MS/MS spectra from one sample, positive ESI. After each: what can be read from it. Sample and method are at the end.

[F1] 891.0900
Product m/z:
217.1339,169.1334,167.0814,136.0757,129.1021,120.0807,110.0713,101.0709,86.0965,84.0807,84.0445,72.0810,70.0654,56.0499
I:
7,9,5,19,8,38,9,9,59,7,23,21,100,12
By mass alone: 169.1334 C9H17N2O+, 136.0757 C8H10NO+, 120.0807 C8H10N+, 86.0965 C5H12N+, 84.0445 C4H6NO+, 72.0810 C4H10N+, 70.0654 C4H8N+, 56.0499 C3H6N+. Possible markers: 136.0757 (tyrosine immonium), 120.0807 (phenylalanine immonium), 86.0965 (leucine or isoleucine immonium). RT = 5.3 min

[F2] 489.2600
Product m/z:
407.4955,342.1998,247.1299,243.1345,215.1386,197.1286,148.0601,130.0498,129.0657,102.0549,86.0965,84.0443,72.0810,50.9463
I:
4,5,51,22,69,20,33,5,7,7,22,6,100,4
By mass alone: 129.0657 C5H9N2O2+, 102.0549 C4H8NO2+, 86.0965 C5H12N+, 84.0443 C4H6NO+, 72.0810 C4H10N+. Possible markers: 86.0965 (leucine or isoleucine immonium). RT = 2.2 min

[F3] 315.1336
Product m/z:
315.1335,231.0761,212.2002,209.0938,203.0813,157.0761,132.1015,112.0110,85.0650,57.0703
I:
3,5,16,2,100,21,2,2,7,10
Fragment formulas: 203.0813 C11H11N2O2+, 157.0761 C10H9N2+, 85.0650 C5H9O+, 57.0703 C4H9+. C17H19N2O4+; most likely C17H18N2O4 as [M+H]+. No structure assigned. Confidence 0.70. RT = 5.3 min

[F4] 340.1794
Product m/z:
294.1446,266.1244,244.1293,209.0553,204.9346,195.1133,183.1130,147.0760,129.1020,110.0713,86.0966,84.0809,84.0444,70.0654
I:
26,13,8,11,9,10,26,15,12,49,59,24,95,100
By mass alone: 129.1020 C6H13N2O+, 110.0713 C5H8N3+, 86.0966 C5H12N+, 84.0809 C5H10N+, 84.0444 C4H6NO+, 70.0654 C4H8N+. Possible markers: 110.0713 (histidine immonium), 86.0966 (leucine or isoleucine immonium), 84.0809 (lysine or pipecolate immonium). RT = 1.2 min

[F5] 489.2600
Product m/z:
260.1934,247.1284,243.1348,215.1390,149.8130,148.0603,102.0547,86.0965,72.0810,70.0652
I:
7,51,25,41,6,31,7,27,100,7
Tentative formulas, best first: C26H37N2O7+ (90% of fragment height). If C26H37N2O7+: main product ions: 247.1284 C10H19N2O5+, 72.0810 C4H10N+. RT = 2.7 min

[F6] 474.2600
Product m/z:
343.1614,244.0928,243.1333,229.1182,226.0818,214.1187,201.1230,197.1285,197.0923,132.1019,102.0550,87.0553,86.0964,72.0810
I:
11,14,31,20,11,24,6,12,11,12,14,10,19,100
Tentative formulas, best first: C25H36N3O6+ (95% of fragment height). By mass alone: 132.1019 C6H14NO2+, 102.0550 C4H8NO2+, 87.0553 C3H7N2O+, 86.0964 C5H12N+, 72.0810 C4H10N+. Possible markers: 86.0964 (leucine or isoleucine immonium). RT = 3.0 min

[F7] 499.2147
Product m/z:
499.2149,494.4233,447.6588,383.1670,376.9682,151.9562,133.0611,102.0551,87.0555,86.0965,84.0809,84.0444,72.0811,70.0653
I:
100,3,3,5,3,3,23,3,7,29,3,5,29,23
Tentative formulas, best first: C20H31N6O9+ (82% of fragment height). By mass alone: 102.0551 C4H8NO2+, 87.0555 C3H7N2O+, 86.0965 C5H12N+, 84.0809 C5H10N+, 84.0444 C4H6NO+, 72.0811 C4H10N+, 70.0653 C4H8N+. Possible markers: 86.0965 (leucine or isoleucine immonium), 84.0444 (glutamate or glutamine fragment), 70.0653 (proline immonium). RT = 5.5 min

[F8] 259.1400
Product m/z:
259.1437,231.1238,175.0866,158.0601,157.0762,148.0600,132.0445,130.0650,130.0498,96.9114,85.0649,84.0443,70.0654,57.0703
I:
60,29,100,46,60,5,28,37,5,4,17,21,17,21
By mass alone: 130.0498 C5H8NO3+, 85.0649 C5H9O+, 84.0443 C4H6NO+, 70.0654 C4H8N+, 57.0703 C4H9+. Possible markers: 84.0443 (glutamate or glutamine fragment), 70.0654 (proline immonium). RT = 4.8 min

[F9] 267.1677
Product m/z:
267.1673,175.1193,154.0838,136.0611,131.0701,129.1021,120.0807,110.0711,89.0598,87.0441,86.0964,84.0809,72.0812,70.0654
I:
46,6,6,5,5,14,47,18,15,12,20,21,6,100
By mass alone: 129.1021 C6H13N2O+, 89.0598 C4H9O2+, 87.0441 C4H7O2+, 86.0964 C5H12N+, 84.0809 C5H10N+, 72.0812 C4H10N+, 70.0654 C4H8N+. Possible markers: 86.0964 (leucine or isoleucine immonium), 84.0809 (lysine or pipecolate immonium), 70.0654 (proline immonium). RT = 3.6 min

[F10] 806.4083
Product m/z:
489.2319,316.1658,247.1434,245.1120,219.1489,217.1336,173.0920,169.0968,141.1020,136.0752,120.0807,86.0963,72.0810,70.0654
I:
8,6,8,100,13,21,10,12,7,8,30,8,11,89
Main product ions: 217.1336 C13H17N2O+, 120.0807 C8H10N+, 70.0654 C4H8N+. Likely CC(NC(=O)C(NC(=O)C(N)Cc1ccccc1)C(C)C)C(=O)N1CCCC1C(=O)NC(Cc1ccccc1)C(=O)N1CCCC1C(=O)NC(CCC(=O)O)C(=O)O or a close isomer (C41H55N7O10, [M+H]+). Confidence 0.74. RT = 4.5 min.
Possible structures for C41H55N7O10 [M+H]+ (probability): CC(NC(=O)C(NC(=O)C(N)Cc1ccccc1)C(C)C)C(=O)N1CCCC1C(=O)NC(Cc1ccccc1)C(=O)N1CCCC1C(=O)NC(CCC(=O)O)C(=O)O: 74%; none of these: 26%

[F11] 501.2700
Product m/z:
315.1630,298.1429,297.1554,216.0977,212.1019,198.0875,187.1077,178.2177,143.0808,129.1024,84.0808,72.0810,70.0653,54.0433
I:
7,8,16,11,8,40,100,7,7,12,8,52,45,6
By mass alone: 129.1024 C6H13N2O+, 84.0808 C5H10N+, 72.0810 C4H10N+, 70.0653 C4H8N+. Possible markers: 70.0653 (proline immonium). RT = 1.0 min

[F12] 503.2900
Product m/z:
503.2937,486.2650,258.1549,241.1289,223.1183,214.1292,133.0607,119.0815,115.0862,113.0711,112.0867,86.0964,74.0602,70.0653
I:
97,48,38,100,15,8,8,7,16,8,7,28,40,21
Losses from the precursor: NH3 to 486.2650. By mass alone: 119.0815 C4H11N2O2+, 115.0862 C5H11N2O+, 113.0711 C5H9N2O+, 112.0867 C5H10N3+, 86.0964 C5H12N+, 74.0602 C3H8NO+, 70.0653 C4H8N+. Possible markers: 86.0964 (leucine or isoleucine immonium), 70.0653 (proline immonium). RT = 2.4 min

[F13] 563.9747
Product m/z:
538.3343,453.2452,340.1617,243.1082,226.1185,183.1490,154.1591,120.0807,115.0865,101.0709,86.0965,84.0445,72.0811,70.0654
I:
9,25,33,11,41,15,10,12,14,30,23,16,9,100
By mass alone: 154.1591 C10H20N+, 120.0807 C8H10N+, 115.0865 C5H11N2O+, 101.0709 C4H9N2O+, 86.0965 C5H12N+, 84.0445 C4H6NO+, 72.0811 C4H10N+, 70.0654 C4H8N+. Possible markers: 86.0965 (leucine or isoleucine immonium), 84.0445 (glutamate or glutamine fragment), 70.0654 (proline immonium). RT = 4.4 min

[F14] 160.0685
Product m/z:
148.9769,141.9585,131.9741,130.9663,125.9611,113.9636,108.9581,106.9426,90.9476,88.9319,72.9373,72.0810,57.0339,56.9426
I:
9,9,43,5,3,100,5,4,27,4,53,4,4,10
Reads as inorganic or metal-containing ion. Confidence 0.80. RT = 2.7 min

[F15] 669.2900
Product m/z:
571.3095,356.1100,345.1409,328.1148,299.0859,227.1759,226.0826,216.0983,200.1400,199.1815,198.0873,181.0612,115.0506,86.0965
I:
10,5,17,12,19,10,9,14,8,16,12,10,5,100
By mass alone: 115.0506 C4H7N2O2+, 86.0965 C5H12N+. Possible markers: 86.0965 (leucine or isoleucine immonium). RT = 3.2 min

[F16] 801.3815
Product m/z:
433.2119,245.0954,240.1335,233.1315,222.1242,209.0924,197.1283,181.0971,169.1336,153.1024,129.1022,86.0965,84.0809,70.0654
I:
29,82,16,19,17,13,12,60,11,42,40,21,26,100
By mass alone: 169.1336 C9H17N2O+, 153.1024 C8H13N2O+, 129.1022 C6H13N2O+, 86.0965 C5H12N+, 84.0809 C5H10N+, 70.0654 C4H8N+. Possible markers: 86.0965 (leucine or isoleucine immonium), 84.0809 (lysine or pipecolate immonium), 70.0654 (proline immonium). RT = 3.6 min

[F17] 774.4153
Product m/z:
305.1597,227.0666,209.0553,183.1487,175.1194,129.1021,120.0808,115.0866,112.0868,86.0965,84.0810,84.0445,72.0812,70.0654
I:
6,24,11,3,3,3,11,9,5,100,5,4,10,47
Fragments: 227.0666 C9H11N2O5+, 120.0808 C8H10N+, 86.0965 C5H12N+, 70.0654 C4H8N+. Ion formula probably C36H56N9O10+. Confidence 0.74. RT = 4.8 min

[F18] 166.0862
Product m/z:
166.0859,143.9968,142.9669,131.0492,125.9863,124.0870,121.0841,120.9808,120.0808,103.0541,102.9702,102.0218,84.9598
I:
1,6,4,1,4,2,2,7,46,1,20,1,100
The ion is C9H12NO2+. Some main peaks are unassigned, so the spectrum may be mixed. RT = 4.3 min

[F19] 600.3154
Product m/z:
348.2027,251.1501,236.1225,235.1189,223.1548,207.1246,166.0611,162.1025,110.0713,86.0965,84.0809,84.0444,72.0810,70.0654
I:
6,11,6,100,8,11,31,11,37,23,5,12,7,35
By mass alone: 162.1025 C9H12N3+, 110.0713 C5H8N3+, 86.0965 C5H12N+, 84.0809 C5H10N+, 84.0444 C4H6NO+, 72.0810 C4H10N+, 70.0654 C4H8N+. Possible markers: 110.0713 (histidine immonium), 86.0965 (leucine or isoleucine immonium), 70.0654 (proline immonium). RT = 3.9 min

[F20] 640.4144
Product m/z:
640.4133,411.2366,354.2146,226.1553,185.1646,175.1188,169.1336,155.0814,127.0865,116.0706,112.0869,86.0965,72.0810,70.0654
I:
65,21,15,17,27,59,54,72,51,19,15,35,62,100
By mass alone: 169.1336 C9H17N2O+, 155.0814 C7H11N2O2+, 127.0865 C6H11N2O+, 116.0706 C5H10NO2+, 112.0869 C5H10N3+, 86.0965 C5H12N+, 72.0810 C4H10N+, 70.0654 C4H8N+. Possible markers: 86.0965 (leucine or isoleucine immonium), 70.0654 (proline immonium). RT = 3.4 min

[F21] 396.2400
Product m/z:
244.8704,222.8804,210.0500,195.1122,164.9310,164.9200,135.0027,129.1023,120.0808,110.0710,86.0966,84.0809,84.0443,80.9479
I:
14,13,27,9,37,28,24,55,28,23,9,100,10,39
By mass alone: 129.1023 C6H13N2O+, 120.0808 C8H10N+, 110.0710 C5H8N3+, 86.0966 C5H12N+, 84.0809 C5H10N+, 84.0443 C4H6NO+. Possible markers: 120.0808 (phenylalanine immonium), 110.0710 (histidine immonium), 84.0809 (lysine or pipecolate immonium). RT = 0.8 min

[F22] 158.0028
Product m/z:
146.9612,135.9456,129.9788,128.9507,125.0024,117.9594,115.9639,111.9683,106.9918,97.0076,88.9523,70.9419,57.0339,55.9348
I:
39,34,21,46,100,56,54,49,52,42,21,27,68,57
Reads as inorganic or metal-containing ion. Confidence 0.80. RT = 2.7 min

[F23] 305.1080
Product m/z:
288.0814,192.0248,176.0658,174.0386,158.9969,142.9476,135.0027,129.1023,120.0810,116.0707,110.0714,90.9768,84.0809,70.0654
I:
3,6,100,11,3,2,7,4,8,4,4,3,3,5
Tentative formulas, best first: C12H22N2O3PS+ (76% of fragment height); C13H22ClN2O2S+ (72% of fragment height). The first would be C12H21N2O3PS as [M+H]+. If C12H22N2O3PS+: peaks explained: 120.0810 C8H10N+, 70.0654 C4H8N+. Losses from the precursor: C5H7NO3 to 176.0658. RT = 1.0 min

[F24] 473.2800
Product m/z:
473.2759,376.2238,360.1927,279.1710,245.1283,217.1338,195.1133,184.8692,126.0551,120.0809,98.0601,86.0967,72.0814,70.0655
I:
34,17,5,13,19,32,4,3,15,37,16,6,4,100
Tentative formulas, best first: C30H37N2O3+ (77% of fragment height). The first would be C30H36N2O3 as [M+H]+. If C30H37N2O3+: fragment formulas: 245.1283 C14H17N2O2+, 217.1338 C13H17N2O+, 126.0551 C6H8NO2+, 120.0809 C8H10N+, 98.0601 C5H8NO+, 70.0655 C4H8N+. RT = 5.3 min

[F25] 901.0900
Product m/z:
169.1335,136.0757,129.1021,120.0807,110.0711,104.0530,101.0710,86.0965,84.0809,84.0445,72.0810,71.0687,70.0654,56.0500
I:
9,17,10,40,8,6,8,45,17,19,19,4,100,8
By mass alone: 136.0757 C8H10NO+, 129.1021 C6H13N2O+, 120.0807 C8H10N+, 86.0965 C5H12N+, 84.0809 C5H10N+, 84.0445 C4H6NO+, 72.0810 C4H10N+, 70.0654 C4H8N+. Possible markers: 136.0757 (tyrosine immonium), 120.0807 (phenylalanine immonium), 86.0965 (leucine or isoleucine immonium). RT = 5.6 min

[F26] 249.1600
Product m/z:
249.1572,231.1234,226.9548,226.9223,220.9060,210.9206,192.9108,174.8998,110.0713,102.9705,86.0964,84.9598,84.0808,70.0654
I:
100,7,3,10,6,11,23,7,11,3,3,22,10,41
By mass alone: 86.0964 C5H12N+, 84.0808 C5H10N+, 70.0654 C4H8N+. Possible markers: 84.0808 (lysine or pipecolate immonium), 70.0654 (proline immonium). RT = 1.5 min

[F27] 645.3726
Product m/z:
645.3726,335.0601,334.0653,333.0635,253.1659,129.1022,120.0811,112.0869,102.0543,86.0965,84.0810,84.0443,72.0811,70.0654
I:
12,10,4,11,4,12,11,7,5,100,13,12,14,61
By mass alone: 129.1022 C6H13N2O+, 120.0811 C8H10N+, 112.0869 C5H10N3+, 86.0965 C5H12N+, 84.0810 C5H10N+, 84.0443 C4H6NO+, 72.0811 C4H10N+, 70.0654 C4H8N+. Possible markers: 86.0965 (leucine or isoleucine immonium), 70.0654 (proline immonium). RT = 4.9 min

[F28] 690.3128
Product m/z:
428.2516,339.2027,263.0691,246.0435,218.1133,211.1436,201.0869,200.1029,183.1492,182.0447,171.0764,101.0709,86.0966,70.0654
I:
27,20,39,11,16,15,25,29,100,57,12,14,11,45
By mass alone: 171.0764 C7H11N2O3+, 101.0709 C4H9N2O+, 86.0966 C5H12N+, 70.0654 C4H8N+. Possible markers: 70.0654 (proline immonium). RT = 3.2 min

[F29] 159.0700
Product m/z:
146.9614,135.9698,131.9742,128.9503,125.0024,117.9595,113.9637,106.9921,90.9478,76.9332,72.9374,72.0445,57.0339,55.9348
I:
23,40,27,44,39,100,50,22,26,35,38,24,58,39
No confident match or formula. RT = 4.2 min

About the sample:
Source given for the study: food fermentation metagenome
MS platform: Q Exactive
Preparation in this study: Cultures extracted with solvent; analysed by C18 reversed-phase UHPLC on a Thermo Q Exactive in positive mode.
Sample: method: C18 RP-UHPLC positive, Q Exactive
Dataset: cheese cultures - Jan 2018
Tags: cheese, bacteria, fungi, untargeted
Repository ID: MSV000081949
